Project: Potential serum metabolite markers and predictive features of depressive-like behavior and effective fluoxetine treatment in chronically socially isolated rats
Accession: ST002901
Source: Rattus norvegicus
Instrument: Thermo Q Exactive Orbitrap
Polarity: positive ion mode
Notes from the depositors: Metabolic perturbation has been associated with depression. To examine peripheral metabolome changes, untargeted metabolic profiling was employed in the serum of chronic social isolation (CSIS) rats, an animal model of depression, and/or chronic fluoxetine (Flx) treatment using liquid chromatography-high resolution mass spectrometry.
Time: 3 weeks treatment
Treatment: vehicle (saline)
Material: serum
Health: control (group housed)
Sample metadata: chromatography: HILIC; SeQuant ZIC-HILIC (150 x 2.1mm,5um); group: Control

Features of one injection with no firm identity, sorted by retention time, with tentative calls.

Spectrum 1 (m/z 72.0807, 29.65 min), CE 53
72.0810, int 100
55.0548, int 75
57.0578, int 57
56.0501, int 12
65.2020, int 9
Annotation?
Ion C4H10N+, likely [M+H]+ of C4H9N; structure open.
Fragment ions: 55.0548: C4H7+ loss of NH3; 56.0501: C3H6N+ loss of CH4; 72.0810: precursor

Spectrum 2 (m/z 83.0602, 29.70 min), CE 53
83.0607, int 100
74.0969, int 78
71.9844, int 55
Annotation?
Composition C4H7N2+; not identified further. This scan alone may not settle the call. Some main peaks are unassigned, so the spectrum may be mixed.

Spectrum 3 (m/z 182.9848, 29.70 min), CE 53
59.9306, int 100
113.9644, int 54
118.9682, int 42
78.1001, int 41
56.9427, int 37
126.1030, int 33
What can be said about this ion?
Likely inorganic or metal-containing ion.
